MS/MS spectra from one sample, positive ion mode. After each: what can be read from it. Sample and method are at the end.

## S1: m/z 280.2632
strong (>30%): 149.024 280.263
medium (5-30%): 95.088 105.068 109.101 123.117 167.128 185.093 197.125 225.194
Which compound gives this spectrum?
Tentative composition C18H34NO+. Some main peaks are unassigned, so the spectrum may be mixed. RT 11.4 min.

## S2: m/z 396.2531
strong (>30%): 135.044 [C8H7O2+] 396.252 [C25H34NO3+ precursor]
medium (5-30%): 131.051 136.048 145.064 [C10H9O+] 161.060 [C10H9O2+] 163.074 [C10H11O2+] 185.061 187.070 303.180 [C18H25NO3+•]
What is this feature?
Ion C25H34NO3+, likely [M+H]+ of C25H33NO3; structure open. Class: Benzodioxoles. RT 11.4 min.

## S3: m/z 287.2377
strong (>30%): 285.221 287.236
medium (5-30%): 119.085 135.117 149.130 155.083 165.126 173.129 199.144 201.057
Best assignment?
Ion formula C20H31O+; adduct and structure open. Some main peaks are unassigned, so the spectrum may be mixed. RT 11.5 min.

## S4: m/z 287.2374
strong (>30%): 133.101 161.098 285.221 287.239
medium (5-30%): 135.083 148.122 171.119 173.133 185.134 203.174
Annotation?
Ion formula C20H31O+; adduct and structure open. Some main peaks are unassigned, so the spectrum may be mixed. RT 11.6 min.

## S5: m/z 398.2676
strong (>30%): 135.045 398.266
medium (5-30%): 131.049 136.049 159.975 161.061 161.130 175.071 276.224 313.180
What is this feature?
Tentative composition C25H36NO3+. Some main peaks are unassigned, so the spectrum may be mixed. RT 11.8 min.

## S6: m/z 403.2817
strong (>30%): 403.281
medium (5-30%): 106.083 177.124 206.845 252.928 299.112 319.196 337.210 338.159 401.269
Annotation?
Tentative composition C25H39O4+. A better scan would help confirm this. Some main peaks are unassigned, so the spectrum may be mixed. RT 11.9 min.

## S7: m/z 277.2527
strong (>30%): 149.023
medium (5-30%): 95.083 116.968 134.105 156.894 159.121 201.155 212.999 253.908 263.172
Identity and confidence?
Tentative composition C19H33O+. Some main peaks are unassigned, so the spectrum may be mixed. RT 12.2 min.

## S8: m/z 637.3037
strong (>30%): 337.022 [C11H15O8P2+] 393.087 [C15H23O8P2+] 525.180 [C25H35O8P2+] 581.243 [C29H43O8P2+] 582.246 637.305 [C33H51O8P2+ precursor]
medium (5-30%): 147.117 [C11H15+] 394.090 526.179 583.250
Identity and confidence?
Tentative composition C33H51O8P2+. RT 12.3 min.
Candidates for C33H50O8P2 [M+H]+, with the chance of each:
  CC(C)(C)c1ccc(OP2(=O)OCC3(CO2)COP(=O)(Oc2ccc(C(C)(C)C)cc2C(C)(C)C)OC3)c(C(C)(C)C)c1, p=0.47
  not listed, p=0.53

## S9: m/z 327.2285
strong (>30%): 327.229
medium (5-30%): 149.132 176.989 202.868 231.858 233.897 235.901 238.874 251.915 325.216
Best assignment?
Tentative composition C20H32NaO2+. RT 12.4 min.

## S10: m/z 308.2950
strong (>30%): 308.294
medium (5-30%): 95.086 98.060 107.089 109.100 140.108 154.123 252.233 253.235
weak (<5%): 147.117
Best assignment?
Ion formula C20H38NO+; adduct and structure open. A better scan would help confirm this. RT 12.4 min.

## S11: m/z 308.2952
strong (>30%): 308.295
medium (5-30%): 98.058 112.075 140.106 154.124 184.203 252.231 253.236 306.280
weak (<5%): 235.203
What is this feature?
Ion formula C20H38NO+; adduct and structure open. RT 12.5 min.

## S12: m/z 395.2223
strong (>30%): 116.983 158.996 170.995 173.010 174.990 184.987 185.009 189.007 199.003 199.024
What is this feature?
Reads as metal adduct ion. A better scan would help confirm this. RT 12.5 min.

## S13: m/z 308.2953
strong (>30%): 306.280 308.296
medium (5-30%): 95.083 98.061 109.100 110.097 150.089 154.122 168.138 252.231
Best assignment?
Tentative composition C20H38NO+. RT 12.5 min.

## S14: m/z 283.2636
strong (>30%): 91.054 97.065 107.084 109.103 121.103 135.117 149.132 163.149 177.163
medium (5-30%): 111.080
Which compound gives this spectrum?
Ion formula C18H35O2+; adduct and structure open. A better scan would help confirm this. Some main peaks are unassigned, so the spectrum may be mixed. RT 12.6 min.

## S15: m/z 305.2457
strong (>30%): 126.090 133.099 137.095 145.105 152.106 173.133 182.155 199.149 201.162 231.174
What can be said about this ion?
Ion formula C18H34NaO2+; adduct and structure open. Another ion of the same compound would help confirm this. Some main peaks are unassigned, so the spectrum may be mixed. RT 12.6 min.

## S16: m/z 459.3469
strong (>30%): 165.091 [C10H13O2+]
medium (5-30%): 137.095 [C9H13O+] 149.095 [C10H13O+] 166.095 177.094 191.108 [C12H15O2+] 205.123 [C13H17O2+] 231.137 [C15H19O2+] 413.340 [C28H45O2+] 441.334 [C29H45O3+]
Annotation?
Ion C29H47O4+, likely [M+H]+ of C29H46O4; structure open. Class: Prenol lipids. RT 12.7 min.
Candidates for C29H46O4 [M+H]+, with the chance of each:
  CC(=CCCC(C)CCCC(C)CCCC1(C)CCc2c(C)c(O)c(C)c(C)c2O1)C(=O)O (in silico), p=0.13
  Cc1c(C)c2c(c(C=O)c1O)CCC(C)(C(=O)CCC(C)CCCC(C)CCCC(C)C)O2, p=0.10
  not listed, p=0.77

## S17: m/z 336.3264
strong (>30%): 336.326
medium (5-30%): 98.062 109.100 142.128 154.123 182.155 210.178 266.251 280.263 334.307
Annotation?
Tentative composition C22H42NO+. RT 12.9 min.

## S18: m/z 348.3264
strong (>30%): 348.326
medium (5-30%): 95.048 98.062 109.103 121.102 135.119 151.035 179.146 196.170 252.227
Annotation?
Tentative composition C23H42NO+. A better scan would help confirm this. RT 12.9 min.

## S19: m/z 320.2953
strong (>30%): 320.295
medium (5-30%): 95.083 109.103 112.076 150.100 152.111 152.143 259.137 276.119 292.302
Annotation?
Tentative composition C21H38NO+. RT 12.9 min.

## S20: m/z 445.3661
strong (>30%): 165.091 [C10H13O2+]
medium (5-30%): 149.095 [C10H13O+] 164.086 166.093 177.092 [C11H13O2+] 189.091 [C12H13O2+] 203.108 203.143 [C14H19O+] 205.119 428.362
What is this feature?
Tentative composition C29H49O3+. Class: Prenol lipids. RT 13.2 min.
Candidates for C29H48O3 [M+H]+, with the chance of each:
  Cc1c(C)c2c(c(C)c1O)CC(=O)C(C)(CCCC(C)CCCC(C)CCCC(C)C)O2, p=0.07
  Cc1c(C)c2c(c(C)c1O)CCC(C)(CCCC(C)CCCC(C)CCCC1(C)CO1)O2 (in silico), p=0.06
  Cc1c(C)c2c(c(C)c1O)CCC(C)(CCCC(C)CCCC(C)CCCC(C)C=O)O2 (in silico), p=0.05
  not listed, p=0.82

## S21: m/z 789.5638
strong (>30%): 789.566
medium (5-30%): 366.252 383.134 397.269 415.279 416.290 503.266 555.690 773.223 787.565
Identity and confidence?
Tentative composition C48H78NaO7+. A better scan would help confirm this. RT 13.3 min.

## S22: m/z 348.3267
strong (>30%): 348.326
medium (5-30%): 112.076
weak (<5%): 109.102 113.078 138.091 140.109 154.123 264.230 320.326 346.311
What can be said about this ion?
Tentative composition C23H42NO+. RT 13.4 min.

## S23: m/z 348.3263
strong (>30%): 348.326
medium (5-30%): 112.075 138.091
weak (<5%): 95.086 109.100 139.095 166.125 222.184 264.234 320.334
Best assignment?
Ion formula C23H42NO+; adduct and structure open. RT 13.4 min.

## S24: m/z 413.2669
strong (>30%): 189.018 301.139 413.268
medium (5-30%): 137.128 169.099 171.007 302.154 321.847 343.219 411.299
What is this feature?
Tentative composition C24H38NaO4+. RT 13.5 min.

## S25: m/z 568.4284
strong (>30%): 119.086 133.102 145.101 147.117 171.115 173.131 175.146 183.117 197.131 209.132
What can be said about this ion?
Low-mass fragments fit 147.117 C11H15+, 145.101 C11H13+, 119.086 C9H11+. Formula: undetermined. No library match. RT 13.5 min.

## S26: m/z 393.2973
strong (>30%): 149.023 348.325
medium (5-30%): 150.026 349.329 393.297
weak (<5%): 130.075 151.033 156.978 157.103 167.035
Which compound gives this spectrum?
Tentative composition C22H42NaO4+. A better scan would help confirm this. RT 13.5 min.

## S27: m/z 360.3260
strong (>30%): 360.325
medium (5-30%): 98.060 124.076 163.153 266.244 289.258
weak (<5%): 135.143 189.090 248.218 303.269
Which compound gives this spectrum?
Tentative composition C22H43NNaO+. Another ion of the same compound would help confirm this. RT 13.5 min.

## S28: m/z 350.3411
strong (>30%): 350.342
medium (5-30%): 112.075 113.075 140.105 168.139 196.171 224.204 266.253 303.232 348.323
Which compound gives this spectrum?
A weak lead: FA 18:1 amide of piperidine, C23H43NO, [M+H]+. RT 13.6 min.

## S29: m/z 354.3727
strong (>30%): 284.294 [C18H38NO+] 354.372 [C23H48NO+ precursor]
medium (5-30%): 96.097 102.095 128.110 171.053 184.998 269.147 285.311 313.217
Best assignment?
Tentative composition C23H48NO+. RT 13.9 min.

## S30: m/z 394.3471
strong (>30%): 394.347 [C28H44N+ precursor]
medium (5-30%): 134.097 [C9H12N+] 322.253 [C23H32N+] 323.260 [C23H33N+•]
weak (<5%): 93.055 106.064 [C7H8N+] 120.080 135.099 322.301 324.263
What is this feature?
Likely DODPA, CC(C)(C)CC(C)(C)c1ccc(Nc2ccc(C(C)(C)CC(C)(C)C)cc2)cc1 (C28H43N, [M+H]+). Class: Benzene and substituted derivatives. RT 14.1 min.
Candidates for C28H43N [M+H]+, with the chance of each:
  DODPA, CC(C)(C)CC(C)(C)c1ccc(Nc2ccc(C(C)(C)CC(C)(C)C)cc2)cc1, p=0.71
  CCCCCC(C)(C)c1ccc(Nc2ccc(C(C)(C)CCCCC)cc2)cc1, p=0.12
  CCC(C)(C)C(C)(C)c1ccc(Nc2ccc(C(C)(C)C(C)(C)CC)cc2)cc1, p=0.04
  not listed, p=0.13

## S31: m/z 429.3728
strong (>30%): 165.091 [C10H13O2+] 205.123 [C13H17O2+]
medium (5-30%): 109.101 [C8H13+] 137.096 [C9H13O+] 166.097 177.091 [C11H13O2+] 191.105 [C12H15O2+] 203.105 [C13H15O2+] 219.142 429.371 [C29H49O2+ precursor]
What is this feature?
Ion C29H49O2+, likely [M+H]+ of C29H48O2; structure open. Class: Prenol lipids. RT 14.3 min.
Candidates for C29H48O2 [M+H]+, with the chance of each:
  C=C(C)CCCC(C)CCCC(C)CCCC1(C)CCc2c(C)c(O)c(C)c(C)c2O1, p=0.30
  not listed, p=0.70

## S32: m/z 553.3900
strong (>30%): 313.180 553.388 [C30H58NaO5S+ precursor]
medium (5-30%): 263.201 [C17H27O2+] 264.201 312.171 314.183 315.179
weak (<5%): 139.109 210.763 313.782
Which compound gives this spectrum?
Tentative composition C30H58NaO5S+. RT 14.4 min.
Candidates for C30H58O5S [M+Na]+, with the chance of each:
  Didodecyl 3,3'-sulphinylbispropionate, CCCCCCCCCCCCOC(=O)CC[S+]([O-])CCC(=O)OCCCCCCCCCCCC, p=0.35
  not listed, p=0.65

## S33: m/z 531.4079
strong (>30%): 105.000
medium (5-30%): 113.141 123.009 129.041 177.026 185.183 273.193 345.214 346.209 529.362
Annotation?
Tentatively CCCCCCCCCCCCOC(=O)CCSCCC(=O)OCCCCCCC(O)CCCCC or a related isomer (C30H58O5S, [M+H]+). Some main peaks are unassigned, so the spectrum may be mixed. RT 14.4 min.

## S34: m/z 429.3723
strong (>30%): 165.091 [C10H13O2+]
medium (5-30%): 149.097 [C10H13O+] 163.113 [C11H15O+] 166.094 175.111 [C12H15O+] 177.090 [C11H13O2+] 191.105 [C12H15O2+] 205.121 [C13H17O2+] 219.140 429.369 [C29H49O2+ precursor]
What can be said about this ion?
Ion C29H49O2+, likely [M+H]+ of C29H48O2; structure open. RT 14.4 min.
Candidates, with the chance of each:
  C=C(C)CCCC(C)CCCC(C)CCCC1(C)CCc2c(C)c(O)c(C)c(C)c2O1 as [M+H]+, p=0.30
  Cc1c(C)c2c(c(C)c1O)CCC(C)(CCCC(C)CCCC(C)CCCC(C)(C)O)O2 as [M+H-H2O]+, p=0.05
  Cc1c(C)c2c(c(C)c1O)CCC(C)(CCCC(C)CCCC(C)CCC1CC1C)O2 as [M+H]+, p=0.05
  not listed, p=0.60

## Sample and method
Organism: Homo sapiens
Acquired on: maXis
Study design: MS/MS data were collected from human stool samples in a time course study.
Material: stool
Method: maXis instrument, MS/MS
Title: Human Stool Study from Human Stool
Keywords: Human, Time Course, Stool
MassIVE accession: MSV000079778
